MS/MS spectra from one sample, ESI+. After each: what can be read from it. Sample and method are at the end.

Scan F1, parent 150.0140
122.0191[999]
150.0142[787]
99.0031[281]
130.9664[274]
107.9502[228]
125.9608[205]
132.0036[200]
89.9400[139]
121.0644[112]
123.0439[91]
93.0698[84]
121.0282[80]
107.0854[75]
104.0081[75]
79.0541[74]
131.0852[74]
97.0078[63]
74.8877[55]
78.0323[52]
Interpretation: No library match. No confident formula. Mass differences fit H2O to 132.0036, CO to 122.0191. Elutes at 68 s.

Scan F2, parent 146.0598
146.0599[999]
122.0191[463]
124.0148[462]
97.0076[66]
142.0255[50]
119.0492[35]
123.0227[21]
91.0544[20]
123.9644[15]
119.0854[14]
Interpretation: Composition C9H8NO+; not identified further. Elutes at 63 s.

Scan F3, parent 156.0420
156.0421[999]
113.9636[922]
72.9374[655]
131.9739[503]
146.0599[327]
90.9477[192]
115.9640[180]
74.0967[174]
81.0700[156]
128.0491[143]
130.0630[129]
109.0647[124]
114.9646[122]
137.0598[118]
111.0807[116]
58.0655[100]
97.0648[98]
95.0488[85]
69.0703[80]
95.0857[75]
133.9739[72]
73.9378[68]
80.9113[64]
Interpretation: Ion formula probably C8H7NNaO+. Another ion of the same compound would help confirm this. Much of the strong signal is not assigned to this ion. Elutes at 70 s.

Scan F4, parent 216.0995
157.0259[999] [C8H6NaO2+ loss of C3H9N]
216.0999[198] [precursor]
113.0597[179] [C6H9O2+]
104.0708[123] [C4H10NO2+]
86.0603[87] [C4H8NO+]
87.0440[72] [C4H7O2+]
95.0494[53] [C6H7O+]
Interpretation: Ion C11H15NNaO2+, likely [M+Na]+ of C11H15NO2; structure open. This scan alone may not settle the call. Confidence 0.71. Elutes at 75 s.

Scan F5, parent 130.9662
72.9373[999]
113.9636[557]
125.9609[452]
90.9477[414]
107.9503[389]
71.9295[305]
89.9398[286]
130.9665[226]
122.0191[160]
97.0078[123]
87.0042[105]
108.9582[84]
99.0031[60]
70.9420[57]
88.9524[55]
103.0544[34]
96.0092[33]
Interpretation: Reads as iron adduct ion (FeC2H5NO2+). Confidence 0.97. Elutes at 61 s.

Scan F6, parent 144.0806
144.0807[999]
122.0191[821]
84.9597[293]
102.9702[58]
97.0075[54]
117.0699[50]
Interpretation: Ion formula probably C10H10N+. Possibly formed in the source. Much of the strong signal is not assigned to this ion. Elutes at 67 s.

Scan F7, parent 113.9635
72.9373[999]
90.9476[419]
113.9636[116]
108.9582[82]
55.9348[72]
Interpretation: Likely inorganic or metal-containing ion. Confidence 0.80. Elutes at 98 s.

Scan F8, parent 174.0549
146.0599[999] [C9H8NO+ loss of CO]
174.0550[565] [precursor]
129.0906[136]
72.0810[99]
150.0139[70]
148.9771[45]
131.0860[45]
147.0636[44]
156.1018[41]
Interpretation: Ion C10H8NO2+, likely [M+H]+ of C10H7NO2; structure open. This scan alone may not settle the call. Confidence 0.92. Elutes at 62 s.
Candidates for C10H7NO2 [M+H]+, with the chance of each: 2-quinolinecarboxylic acid, O=C(O)c1ccc2ccccc2n1 44%; something else 56%

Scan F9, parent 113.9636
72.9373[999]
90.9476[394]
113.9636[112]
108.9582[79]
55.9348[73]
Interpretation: Reads as iron adduct ion (FeC2H4NO+). Confidence 0.97. Elutes at 67 s.

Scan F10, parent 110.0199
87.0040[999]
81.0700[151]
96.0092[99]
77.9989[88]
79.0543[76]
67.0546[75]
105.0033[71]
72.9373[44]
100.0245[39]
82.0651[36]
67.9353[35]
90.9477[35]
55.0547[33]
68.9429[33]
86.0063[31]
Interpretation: Reads as magnesium adduct ion (MgC2H4N3O+). This scan alone may not settle the call. Confidence 0.89. Elutes at 69 s.

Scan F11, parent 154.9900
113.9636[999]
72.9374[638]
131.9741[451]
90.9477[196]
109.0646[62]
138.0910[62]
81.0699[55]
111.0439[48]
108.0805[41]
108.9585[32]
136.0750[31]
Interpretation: Likely inorganic or metal-containing ion. Confidence 0.80. Elutes at 42 s.

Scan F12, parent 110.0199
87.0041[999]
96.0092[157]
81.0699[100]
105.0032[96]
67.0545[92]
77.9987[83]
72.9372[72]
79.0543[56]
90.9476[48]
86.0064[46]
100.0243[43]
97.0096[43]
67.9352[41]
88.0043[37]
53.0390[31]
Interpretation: Reads as magnesium adduct ion (MgC2H4N3O+). This scan alone may not settle the call. Confidence 0.89. Elutes at 99 s.

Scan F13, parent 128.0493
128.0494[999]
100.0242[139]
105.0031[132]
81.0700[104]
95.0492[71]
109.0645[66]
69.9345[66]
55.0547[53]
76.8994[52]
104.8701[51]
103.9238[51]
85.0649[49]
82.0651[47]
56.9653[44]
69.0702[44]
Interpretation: Composition C9H6N+; not identified further. Another ion of the same compound would help confirm this. Elutes at 64 s.

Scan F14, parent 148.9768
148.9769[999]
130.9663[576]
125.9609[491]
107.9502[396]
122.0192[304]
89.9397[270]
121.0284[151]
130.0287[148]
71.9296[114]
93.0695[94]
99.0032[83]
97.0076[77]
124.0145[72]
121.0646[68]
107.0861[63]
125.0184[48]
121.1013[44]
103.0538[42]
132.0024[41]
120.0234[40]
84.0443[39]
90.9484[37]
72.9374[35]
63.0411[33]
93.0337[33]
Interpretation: Likely inorganic or metal-containing ion. Confidence 0.80. Elutes at 81 s.

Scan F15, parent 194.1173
194.1173[999] [precursor]
135.0439[626] [C8H7O2+ loss of C3H9N]
58.0656[179] [C3H8N+]
188.9250[32]
84.9598[30]
107.0490[28] [C7H7O+ loss of C4H9NO]
136.0476[25]
Interpretation: [M]+ of C11H16NO2; best candidate, uncertain: (4-carboxyphenyl)methyl-trimethylazanium, C[N+](C)(C)Cc1ccc(C(=O)O)cc1. Confidence 0.57. Elutes at 94 s.
Candidates for C11H16NO2 [M]+, with the chance of each: (4-carboxyphenyl)methyl-trimethylazanium, C[N+](C)(C)Cc1ccc(C(=O)O)cc1 57%; (3-carboxyphenyl)methyl-trimethylazanium, C[N+](C)(C)Cc1cccc(C(=O)O)c1 6%; something else 37%

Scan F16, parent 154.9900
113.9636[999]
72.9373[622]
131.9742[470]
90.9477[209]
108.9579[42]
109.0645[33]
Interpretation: Likely inorganic or metal-containing ion. Confidence 0.80. Elutes at 73 s.

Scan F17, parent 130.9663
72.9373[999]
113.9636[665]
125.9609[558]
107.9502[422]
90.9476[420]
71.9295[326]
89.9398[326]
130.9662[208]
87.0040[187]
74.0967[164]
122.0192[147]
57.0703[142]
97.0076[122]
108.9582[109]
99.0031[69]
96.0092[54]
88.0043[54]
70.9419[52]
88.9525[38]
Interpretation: Likely inorganic or metal-containing ion. Confidence 0.80. Elutes at 91 s.

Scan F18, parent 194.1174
194.1174[999] [precursor]
135.0439[620] [C8H7O2+ loss of C3H9N]
58.0656[143] [C3H8N+]
107.0489[42] [C7H7O+ loss of C4H9NO]
84.9597[25]
188.9250[22]
136.0477[21]
Interpretation: [M]+ of C11H16NO2; best candidate, uncertain: (4-carboxyphenyl)methyl-trimethylazanium, C[N+](C)(C)Cc1ccc(C(=O)O)cc1. Confidence 0.57. Elutes at 64 s.
Candidates for C11H16NO2 [M]+, with the chance of each: (4-carboxyphenyl)methyl-trimethylazanium, C[N+](C)(C)Cc1ccc(C(=O)O)cc1 57%; (3-carboxyphenyl)methyl-trimethylazanium, C[N+](C)(C)Cc1cccc(C(=O)O)c1 6%; something else 37%

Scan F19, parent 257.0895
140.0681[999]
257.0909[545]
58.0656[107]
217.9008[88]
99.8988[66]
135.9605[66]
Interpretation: Ion formula probably C12H14N2NaO3+. Elutes at 50 s.

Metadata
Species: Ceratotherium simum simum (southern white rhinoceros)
Acquired on: Q Exactive
Method: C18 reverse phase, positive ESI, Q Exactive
Health: healthy
Extract: methanol-water (1:1)
Sex: male
Material: feces
Data set: SD Zoo - Rhino fecal samples 2019
Keywords: Rhino, fecal
Accession: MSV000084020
